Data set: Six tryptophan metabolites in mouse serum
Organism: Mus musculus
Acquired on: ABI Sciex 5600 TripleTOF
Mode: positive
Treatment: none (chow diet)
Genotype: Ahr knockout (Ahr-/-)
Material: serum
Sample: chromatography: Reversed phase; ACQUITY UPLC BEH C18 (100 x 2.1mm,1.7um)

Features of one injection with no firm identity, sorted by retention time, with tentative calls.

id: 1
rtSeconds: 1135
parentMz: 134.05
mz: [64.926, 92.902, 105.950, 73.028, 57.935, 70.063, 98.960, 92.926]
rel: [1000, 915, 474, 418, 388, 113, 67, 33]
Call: Reads as inorganic or metal-containing ion. Estimated probability 0.80.

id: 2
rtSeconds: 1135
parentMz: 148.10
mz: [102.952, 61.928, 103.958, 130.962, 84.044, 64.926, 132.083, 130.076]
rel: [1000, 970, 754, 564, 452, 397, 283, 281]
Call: Reads as inorganic or metal-containing ion. A better scan would help confirm this. Estimated probability 0.78.

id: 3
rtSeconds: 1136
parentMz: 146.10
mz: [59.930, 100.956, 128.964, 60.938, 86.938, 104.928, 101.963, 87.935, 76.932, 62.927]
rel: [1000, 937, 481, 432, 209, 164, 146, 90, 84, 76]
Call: Reads as inorganic or metal-containing ion. Estimated probability 0.80.

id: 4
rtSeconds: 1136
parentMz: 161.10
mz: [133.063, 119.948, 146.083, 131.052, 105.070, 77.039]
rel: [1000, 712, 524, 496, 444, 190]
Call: Unassigned.

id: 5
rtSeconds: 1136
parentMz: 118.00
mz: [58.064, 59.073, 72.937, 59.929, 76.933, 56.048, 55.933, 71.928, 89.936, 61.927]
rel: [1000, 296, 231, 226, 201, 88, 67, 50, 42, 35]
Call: Reads as inorganic or metal-containing ion. A better scan would help confirm this. Estimated probability 0.78.

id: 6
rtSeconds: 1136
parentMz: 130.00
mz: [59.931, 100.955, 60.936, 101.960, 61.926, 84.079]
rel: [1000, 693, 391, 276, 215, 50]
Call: Reads as inorganic or metal-containing ion. Estimated probability 0.80.

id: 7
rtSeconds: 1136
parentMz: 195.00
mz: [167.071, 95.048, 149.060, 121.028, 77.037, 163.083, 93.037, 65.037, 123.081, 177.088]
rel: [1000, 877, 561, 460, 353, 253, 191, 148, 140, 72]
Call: No annotation.

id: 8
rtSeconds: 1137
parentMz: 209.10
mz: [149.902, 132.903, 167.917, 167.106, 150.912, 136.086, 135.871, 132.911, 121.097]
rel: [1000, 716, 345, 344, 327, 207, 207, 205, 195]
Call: Reads as inorganic or metal-containing ion. A better scan would help confirm this. Estimated probability 0.78.

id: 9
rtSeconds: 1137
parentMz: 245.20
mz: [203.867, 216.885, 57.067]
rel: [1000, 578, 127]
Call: Reads as inorganic or metal-containing ion. A better scan would help confirm this. Estimated probability 0.78.

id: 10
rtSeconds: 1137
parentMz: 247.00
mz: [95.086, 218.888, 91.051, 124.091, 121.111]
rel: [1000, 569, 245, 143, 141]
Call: Reads as inorganic or metal-containing ion. A better scan would help confirm this. Estimated probability 0.78.

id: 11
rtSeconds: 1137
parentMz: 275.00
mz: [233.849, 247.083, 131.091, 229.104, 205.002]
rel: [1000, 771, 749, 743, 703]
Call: Reads as inorganic or metal-containing ion. A better scan would help confirm this. Estimated probability 0.78.

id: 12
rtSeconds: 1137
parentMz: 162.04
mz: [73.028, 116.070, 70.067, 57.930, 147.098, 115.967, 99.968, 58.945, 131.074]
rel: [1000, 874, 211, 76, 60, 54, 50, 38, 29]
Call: Small ions: 73.028 C3H5O2+.

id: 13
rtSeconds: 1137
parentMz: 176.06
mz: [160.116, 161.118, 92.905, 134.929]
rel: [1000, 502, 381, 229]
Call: Reads as inorganic or metal-containing ion. A better scan would help confirm this. Estimated probability 0.78.

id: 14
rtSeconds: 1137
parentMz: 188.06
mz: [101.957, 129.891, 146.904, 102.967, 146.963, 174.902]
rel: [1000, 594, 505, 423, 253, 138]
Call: Reads as inorganic or metal-containing ion. Estimated probability 0.80.

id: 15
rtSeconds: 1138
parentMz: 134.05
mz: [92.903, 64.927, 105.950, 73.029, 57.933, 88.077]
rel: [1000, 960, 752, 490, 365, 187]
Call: Reads as inorganic or metal-containing ion. Estimated probability 0.80.

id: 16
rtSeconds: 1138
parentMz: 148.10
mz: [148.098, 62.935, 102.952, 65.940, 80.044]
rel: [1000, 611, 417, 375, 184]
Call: Reads as inorganic or metal-containing ion. A better scan would help confirm this. Estimated probability 0.78.

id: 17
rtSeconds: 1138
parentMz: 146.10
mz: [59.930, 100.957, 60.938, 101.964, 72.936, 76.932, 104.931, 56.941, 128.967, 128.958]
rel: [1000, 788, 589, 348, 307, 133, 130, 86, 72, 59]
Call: Reads as inorganic or metal-containing ion. Estimated probability 0.80.

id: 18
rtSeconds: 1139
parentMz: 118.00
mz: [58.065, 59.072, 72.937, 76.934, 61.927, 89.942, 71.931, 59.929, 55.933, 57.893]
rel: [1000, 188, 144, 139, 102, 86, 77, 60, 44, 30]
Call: Reads as inorganic or metal-containing ion. A better scan would help confirm this. Estimated probability 0.78.

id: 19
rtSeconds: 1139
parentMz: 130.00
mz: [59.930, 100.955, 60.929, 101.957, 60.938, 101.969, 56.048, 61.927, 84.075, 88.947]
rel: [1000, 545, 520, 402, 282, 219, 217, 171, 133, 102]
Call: Reads as inorganic or metal-containing ion. Estimated probability 0.80.

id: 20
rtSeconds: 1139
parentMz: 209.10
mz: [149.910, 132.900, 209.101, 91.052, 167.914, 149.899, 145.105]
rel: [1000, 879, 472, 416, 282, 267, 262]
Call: Reads as inorganic or metal-containing ion. A better scan would help confirm this. Estimated probability 0.78.

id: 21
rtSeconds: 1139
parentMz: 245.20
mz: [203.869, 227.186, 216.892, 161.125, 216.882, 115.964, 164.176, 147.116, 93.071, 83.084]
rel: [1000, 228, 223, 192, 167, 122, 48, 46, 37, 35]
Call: Reads as inorganic or metal-containing ion. A better scan would help confirm this. Estimated probability 0.78.

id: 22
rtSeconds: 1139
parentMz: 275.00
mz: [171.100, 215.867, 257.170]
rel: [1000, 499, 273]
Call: Reads as inorganic or metal-containing ion. A better scan would help confirm this. Estimated probability 0.78.

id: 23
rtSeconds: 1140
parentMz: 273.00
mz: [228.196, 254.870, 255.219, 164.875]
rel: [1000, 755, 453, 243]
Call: Reads as inorganic or metal-containing ion. A better scan would help confirm this. Estimated probability 0.78.

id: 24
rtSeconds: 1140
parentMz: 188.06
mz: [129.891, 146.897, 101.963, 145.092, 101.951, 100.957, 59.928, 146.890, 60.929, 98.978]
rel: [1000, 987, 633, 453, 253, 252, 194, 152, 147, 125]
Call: Reads as inorganic or metal-containing ion. Estimated probability 0.80.

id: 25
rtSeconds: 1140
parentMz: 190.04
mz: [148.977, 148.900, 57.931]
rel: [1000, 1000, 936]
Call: Reads as inorganic or metal-containing ion. A better scan would help confirm this. Estimated probability 0.78.

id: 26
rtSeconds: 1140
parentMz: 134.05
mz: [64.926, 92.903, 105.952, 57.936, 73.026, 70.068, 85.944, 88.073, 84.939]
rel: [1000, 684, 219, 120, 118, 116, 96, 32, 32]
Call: Reads as inorganic or metal-containing ion. Estimated probability 0.80.

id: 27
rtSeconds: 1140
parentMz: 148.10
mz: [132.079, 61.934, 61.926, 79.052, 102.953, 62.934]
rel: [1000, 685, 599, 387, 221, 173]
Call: Reads as inorganic or metal-containing ion. A better scan would help confirm this. Estimated probability 0.78.

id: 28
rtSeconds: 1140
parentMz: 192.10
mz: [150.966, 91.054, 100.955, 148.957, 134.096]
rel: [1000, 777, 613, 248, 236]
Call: Reads as inorganic or metal-containing ion. A better scan would help confirm this. Estimated probability 0.78.

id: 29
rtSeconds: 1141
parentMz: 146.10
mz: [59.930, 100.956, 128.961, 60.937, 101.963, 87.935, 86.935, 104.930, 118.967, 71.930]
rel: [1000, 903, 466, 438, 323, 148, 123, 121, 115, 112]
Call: Reads as inorganic or metal-containing ion. Estimated probability 0.80.

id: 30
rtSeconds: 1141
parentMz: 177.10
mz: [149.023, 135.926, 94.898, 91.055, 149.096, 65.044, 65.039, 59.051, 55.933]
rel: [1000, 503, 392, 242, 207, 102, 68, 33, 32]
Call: Small ions: 149.096 C10H13O+, 65.039 C5H5+.

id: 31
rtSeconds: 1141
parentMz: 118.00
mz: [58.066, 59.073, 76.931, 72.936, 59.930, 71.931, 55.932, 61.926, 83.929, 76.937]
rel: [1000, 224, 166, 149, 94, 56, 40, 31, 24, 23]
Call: Reads as inorganic or metal-containing ion. A better scan would help confirm this. Estimated probability 0.78.

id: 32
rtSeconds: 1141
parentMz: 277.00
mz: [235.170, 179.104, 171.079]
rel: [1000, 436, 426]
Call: Reads as inorganic or metal-containing ion. A better scan would help confirm this. Estimated probability 0.78.

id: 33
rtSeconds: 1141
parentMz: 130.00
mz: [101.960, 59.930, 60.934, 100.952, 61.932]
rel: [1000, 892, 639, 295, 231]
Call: Reads as inorganic or metal-containing ion. A better scan would help confirm this. Estimated probability 0.78.

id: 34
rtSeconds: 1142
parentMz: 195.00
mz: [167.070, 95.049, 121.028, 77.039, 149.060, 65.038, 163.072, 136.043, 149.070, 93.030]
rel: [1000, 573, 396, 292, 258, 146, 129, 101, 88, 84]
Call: No annotation.
